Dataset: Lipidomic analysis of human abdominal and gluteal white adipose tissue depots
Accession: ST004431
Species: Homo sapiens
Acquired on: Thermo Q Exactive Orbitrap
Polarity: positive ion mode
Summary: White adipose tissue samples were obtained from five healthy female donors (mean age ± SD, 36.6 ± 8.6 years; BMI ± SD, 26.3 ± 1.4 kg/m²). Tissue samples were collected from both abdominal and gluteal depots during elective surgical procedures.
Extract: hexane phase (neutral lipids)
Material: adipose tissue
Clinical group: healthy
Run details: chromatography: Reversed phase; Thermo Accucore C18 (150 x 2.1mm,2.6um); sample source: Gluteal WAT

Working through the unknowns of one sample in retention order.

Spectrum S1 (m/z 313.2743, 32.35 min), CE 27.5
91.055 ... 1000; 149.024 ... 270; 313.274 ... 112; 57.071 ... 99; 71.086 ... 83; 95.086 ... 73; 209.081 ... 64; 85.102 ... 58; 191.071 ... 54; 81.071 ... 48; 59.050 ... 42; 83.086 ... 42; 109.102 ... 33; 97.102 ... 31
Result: A weak lead: MG 16:0, C19H38O4, [M+H-H2O]+. Confidence 0.56. The spectrum may be mixed.
Peak formulas, by exact mass: 57.071 C4H9+ | 59.050 C3H7O+ | 71.086 C5H11+ | 81.071 C6H9+ | 83.086 C6H11+ | 85.102 C6H13+ | 91.055 C7H7+ | 95.086 C7H11+ | 313.274 C19H37O3+ (precursor)

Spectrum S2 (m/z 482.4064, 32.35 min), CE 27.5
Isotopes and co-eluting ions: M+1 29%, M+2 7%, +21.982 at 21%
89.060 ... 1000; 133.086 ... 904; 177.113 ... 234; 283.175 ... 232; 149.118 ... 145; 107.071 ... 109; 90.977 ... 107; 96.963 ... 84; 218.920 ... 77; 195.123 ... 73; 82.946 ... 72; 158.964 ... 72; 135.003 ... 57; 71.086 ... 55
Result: C25H56NO7+; most likely C25H52O7 as [M+NH4]+. No structure assigned. Likely class: Organooxygen compounds. Confidence 0.88.
Peak formulas, by exact mass: 71.086 C5H11+ | 107.071 C4H11O3+ | 195.123 C8H19O5+
Candidates for C25H52O7 [M+NH4]+, with the chance of each: CCCCCCCCCCCCCOCCOCCOCCOCCOCCOCCO (24%) | CCCCCCCCCCCC(C)OCCOCCOCCOCCOCCOCCO (in silico) (8%) | something else (68%)

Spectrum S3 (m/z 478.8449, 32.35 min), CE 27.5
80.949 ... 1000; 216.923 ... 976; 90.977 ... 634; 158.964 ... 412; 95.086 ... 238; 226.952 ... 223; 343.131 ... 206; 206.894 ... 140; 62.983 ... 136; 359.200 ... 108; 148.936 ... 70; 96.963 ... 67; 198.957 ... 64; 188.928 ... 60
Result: Reads as inorganic or metal-containing ion. Confidence 0.80.

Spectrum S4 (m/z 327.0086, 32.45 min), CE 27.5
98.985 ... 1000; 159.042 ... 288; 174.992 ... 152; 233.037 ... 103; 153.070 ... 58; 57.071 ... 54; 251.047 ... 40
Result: Best ion formula, uncertain: C9H19Cl3O4P+. The spectrum may be mixed.

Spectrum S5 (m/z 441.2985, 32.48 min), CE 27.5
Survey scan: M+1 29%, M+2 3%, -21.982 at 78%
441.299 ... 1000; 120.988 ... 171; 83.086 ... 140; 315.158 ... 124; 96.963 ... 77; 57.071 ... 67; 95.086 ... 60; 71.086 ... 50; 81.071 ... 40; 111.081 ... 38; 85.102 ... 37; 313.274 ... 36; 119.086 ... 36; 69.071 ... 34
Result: Best ion formula, uncertain: C26H42NaO4+. Confidence 0.65.
Peak formulas, by exact mass: 57.071 C4H9+ | 69.071 C5H9+ | 71.086 C5H11+ | 81.071 C6H9+ | 83.086 C6H11+ | 85.102 C6H13+ | 95.086 C7H11+ | 111.081 C7H11O+ | 119.086 C9H11+ | 313.274 C19H37O3+ | 315.158 C17H24NaO4+ | 441.299 C26H42NaO4+ (precursor)

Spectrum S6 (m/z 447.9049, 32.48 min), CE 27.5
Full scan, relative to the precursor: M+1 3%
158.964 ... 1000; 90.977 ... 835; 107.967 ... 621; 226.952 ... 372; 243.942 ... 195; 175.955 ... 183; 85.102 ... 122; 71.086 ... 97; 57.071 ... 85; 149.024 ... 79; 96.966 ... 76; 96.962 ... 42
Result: Reads as inorganic or metal-containing ion. Confidence 0.80.

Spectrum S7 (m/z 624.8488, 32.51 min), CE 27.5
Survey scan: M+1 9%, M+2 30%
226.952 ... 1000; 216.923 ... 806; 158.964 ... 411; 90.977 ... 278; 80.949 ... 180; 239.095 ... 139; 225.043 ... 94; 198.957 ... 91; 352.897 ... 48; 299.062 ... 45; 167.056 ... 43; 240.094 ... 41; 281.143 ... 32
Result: Reads as inorganic or metal-containing ion. Confidence 0.80.

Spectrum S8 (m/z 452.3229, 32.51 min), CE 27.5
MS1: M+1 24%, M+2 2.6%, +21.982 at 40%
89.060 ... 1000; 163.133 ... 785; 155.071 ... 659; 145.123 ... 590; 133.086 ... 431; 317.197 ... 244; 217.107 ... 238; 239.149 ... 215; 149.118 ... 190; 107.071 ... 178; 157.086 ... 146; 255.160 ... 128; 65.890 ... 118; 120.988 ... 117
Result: [M+NH4]+ of C22H42O8, probably Bis[2-(2-butoxyethoxy)ethyl] hexandioate, CCCCOCCOCCOC(=O)CCCCC(=O)OCCOCCOCCCC. Confidence 0.72.
Peak formulas, by exact mass: 89.060 C4H9O2+ | 107.071 C4H11O3+ | 133.086 C6H13O3+ | 145.123 C8H17O2+ | 155.071 C8H11O3+ | 157.086 C8H13O3+ | 163.133 C8H19O3+ | 217.107 C10H17O5+ | 239.149 C10H23O6+
Candidates for C22H42O8 [M+NH4]+, with the chance of each: Bis[2-(2-butoxyethoxy)ethyl] hexandioate, CCCCOCCOCCOC(=O)CCCCC(=O)OCCOCCOCCCC (72%) | something else (28%)

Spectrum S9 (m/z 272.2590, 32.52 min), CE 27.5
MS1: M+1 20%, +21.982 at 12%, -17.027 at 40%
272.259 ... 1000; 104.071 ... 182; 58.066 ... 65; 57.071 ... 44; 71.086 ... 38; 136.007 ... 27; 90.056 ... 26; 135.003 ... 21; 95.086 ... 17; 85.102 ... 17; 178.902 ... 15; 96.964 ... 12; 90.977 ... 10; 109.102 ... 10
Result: [M+H]+ of C16H33NO2; a weak lead is 2-(Dodecyldimethylammonio)acetate, CCCCCCCCCCCC[N+](C)(C)CC(=O)[O-] or something close to it. Likely class: Carboxylic acids and derivatives. Confidence 0.70.
Peak formulas, by exact mass: 57.071 C4H9+ | 58.066 C3H8N+ | 71.086 C5H11+ | 85.102 C6H13+ | 90.056 C3H8NO2+ | 95.086 C7H11+ | 104.071 C4H10NO2+ | 109.102 C8H13+ | 272.259 C16H34NO2+ (precursor)
Candidates for C16H33NO2 [M+H]+, with the chance of each: 2-(Dodecyldimethylammonio)acetate, CCCCCCCCCCCC[N+](C)(C)CC(=O)[O-] (70%) | something else (30%)

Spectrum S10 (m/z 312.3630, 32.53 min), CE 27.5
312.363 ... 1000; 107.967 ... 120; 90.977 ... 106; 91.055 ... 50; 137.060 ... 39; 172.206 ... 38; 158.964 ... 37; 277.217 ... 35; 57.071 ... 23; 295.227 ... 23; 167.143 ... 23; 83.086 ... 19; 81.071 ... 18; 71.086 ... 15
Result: Best ion formula, uncertain: C21H46N+. This spectrum alone may not be enough to confirm it. The spectrum may be mixed.

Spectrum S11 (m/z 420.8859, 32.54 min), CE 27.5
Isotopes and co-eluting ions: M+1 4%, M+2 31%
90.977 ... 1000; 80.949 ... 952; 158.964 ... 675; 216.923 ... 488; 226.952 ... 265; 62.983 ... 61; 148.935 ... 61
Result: Reads as inorganic or metal-containing ion. Confidence 0.80.

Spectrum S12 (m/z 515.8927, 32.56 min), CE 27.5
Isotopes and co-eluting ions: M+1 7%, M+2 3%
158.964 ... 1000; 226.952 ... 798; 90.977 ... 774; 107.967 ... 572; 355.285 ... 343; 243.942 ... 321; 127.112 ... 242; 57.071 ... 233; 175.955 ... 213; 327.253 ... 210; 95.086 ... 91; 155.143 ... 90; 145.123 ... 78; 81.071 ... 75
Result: Probably not a sample metabolite as such: salt cluster ion, C6H6NO15Na8+. Confidence 0.73.

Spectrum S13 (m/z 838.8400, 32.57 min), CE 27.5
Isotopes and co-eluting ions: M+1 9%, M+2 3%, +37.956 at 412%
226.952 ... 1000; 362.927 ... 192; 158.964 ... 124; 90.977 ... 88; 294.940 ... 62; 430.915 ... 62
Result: Probably not a sample metabolite as such: salt cluster ion, C12O12F18Na7+. A better scan would help confirm this. Confidence 0.80.

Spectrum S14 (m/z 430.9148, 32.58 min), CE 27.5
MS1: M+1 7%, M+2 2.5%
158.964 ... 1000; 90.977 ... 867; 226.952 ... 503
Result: Probably not a sample metabolite as such: salt cluster ion, C6H6O12Na7+. Confidence 0.84.

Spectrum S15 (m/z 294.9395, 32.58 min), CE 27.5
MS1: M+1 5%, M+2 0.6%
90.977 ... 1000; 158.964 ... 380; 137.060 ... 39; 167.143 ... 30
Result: Reads as inorganic or metal-containing ion. Confidence 0.80.

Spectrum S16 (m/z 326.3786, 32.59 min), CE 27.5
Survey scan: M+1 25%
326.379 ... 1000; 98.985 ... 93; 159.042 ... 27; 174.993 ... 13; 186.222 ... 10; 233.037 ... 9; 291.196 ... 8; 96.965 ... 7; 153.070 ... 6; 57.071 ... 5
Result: Best ion formula, uncertain: C22H48N+.

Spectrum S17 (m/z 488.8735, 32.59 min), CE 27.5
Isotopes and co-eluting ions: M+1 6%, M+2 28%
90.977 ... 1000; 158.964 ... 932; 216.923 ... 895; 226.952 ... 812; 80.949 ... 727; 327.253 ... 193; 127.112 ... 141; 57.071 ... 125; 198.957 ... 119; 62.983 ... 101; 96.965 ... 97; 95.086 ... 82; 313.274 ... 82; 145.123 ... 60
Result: Reads as inorganic or metal-containing ion. Confidence 0.80.

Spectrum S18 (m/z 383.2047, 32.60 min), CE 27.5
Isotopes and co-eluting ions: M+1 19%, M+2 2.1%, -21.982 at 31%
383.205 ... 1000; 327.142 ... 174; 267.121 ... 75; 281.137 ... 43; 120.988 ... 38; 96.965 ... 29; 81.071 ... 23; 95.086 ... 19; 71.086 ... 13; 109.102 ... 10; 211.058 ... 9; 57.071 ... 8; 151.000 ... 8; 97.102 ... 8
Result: [M+Na]+ of C18H32O7, probably Tributyl citrate, CCCCOC(=O)CC(O)(CC(=O)OCCCC)C(=O)OCCCC. Likely class: Carboxylic acids and derivatives. Confidence 0.86.
Peak formulas, by exact mass: 57.071 C4H9+ | 71.086 C5H11+ | 81.071 C6H9+ | 95.086 C7H11+ | 97.102 C7H13+ | 109.102 C8H13+ | 151.000 C5H4NaO4+ | 211.058 C8H12NaO5+ | 267.121 C12H20NaO5+ | 281.137 C13H22NaO5+ | 327.142 C14H24NaO7+ (loss of C4H8) | 383.205 C18H32NaO7+ (precursor)
Candidates for C18H32O7 [M+Na]+, with the chance of each: Tributyl citrate, CCCCOC(=O)CC(O)(CC(=O)OCCCC)C(=O)OCCCC (86%) | tris(2-methylpropyl) 2-hydroxypropane-1,2,3-tricarboxylate, CC(C)COC(=O)CC(O)(CC(=O)OCC(C)C)C(=O)OCC(C)C (6%) | something else (8%)

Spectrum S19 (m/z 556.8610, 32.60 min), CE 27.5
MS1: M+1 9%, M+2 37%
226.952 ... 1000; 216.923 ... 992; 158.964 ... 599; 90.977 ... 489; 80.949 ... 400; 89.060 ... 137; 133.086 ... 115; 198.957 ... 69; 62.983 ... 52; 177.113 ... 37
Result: Reads as inorganic or metal-containing ion. Confidence 0.80.

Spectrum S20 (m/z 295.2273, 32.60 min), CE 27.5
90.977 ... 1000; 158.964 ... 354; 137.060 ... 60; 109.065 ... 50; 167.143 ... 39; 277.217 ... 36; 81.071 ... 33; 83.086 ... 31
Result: C18H31O3+; most likely C18H30O3 as [M+H]+. No structure assigned. Much of the strong signal is not assigned to this ion. The spectrum may be mixed.

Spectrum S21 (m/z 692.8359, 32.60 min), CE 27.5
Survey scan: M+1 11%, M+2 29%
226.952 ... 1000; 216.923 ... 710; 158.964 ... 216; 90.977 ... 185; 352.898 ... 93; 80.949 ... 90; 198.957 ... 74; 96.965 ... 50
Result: Reads as inorganic or metal-containing ion. Confidence 0.80.

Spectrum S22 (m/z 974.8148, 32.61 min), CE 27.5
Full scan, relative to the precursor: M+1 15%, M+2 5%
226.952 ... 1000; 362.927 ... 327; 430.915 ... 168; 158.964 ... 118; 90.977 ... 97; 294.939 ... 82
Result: Probably not a sample metabolite as such: salt cluster ion, C14H10O24F6Na13+. Confidence 0.88.

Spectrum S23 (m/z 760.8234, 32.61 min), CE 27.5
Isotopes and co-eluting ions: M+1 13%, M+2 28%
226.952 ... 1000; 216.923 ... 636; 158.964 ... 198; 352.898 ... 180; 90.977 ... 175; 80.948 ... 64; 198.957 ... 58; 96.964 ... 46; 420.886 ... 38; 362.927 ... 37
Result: Probably not a sample metabolite as such: salt cluster ion, C10H10O20ClNa12+. Confidence 0.74.

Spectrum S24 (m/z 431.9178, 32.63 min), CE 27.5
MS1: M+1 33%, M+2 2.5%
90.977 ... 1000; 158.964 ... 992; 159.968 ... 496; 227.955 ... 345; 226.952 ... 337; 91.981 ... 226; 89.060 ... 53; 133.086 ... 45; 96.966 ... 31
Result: Reads as inorganic or metal-containing ion. Confidence 0.80.

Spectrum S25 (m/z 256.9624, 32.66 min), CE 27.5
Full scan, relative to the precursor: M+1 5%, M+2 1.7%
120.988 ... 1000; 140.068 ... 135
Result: Reads as inorganic or metal-containing ion. A better scan would help confirm this. Confidence 0.78.

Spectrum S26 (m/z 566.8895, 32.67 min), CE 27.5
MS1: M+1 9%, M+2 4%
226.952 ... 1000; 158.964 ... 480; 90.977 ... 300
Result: Reads as inorganic or metal-containing ion. Confidence 0.80.

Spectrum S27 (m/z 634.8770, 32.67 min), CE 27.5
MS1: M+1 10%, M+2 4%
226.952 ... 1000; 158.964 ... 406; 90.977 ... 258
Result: Reads as inorganic or metal-containing ion. Confidence 0.80.

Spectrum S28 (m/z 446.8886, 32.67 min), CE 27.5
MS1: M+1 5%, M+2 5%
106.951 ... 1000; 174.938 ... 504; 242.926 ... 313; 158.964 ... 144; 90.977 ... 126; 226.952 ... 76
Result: Reads as inorganic or metal-containing ion. Confidence 0.80.

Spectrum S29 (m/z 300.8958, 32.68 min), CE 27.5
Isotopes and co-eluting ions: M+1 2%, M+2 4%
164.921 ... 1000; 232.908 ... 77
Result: Reads as inorganic or metal-containing ion. Confidence 0.80.
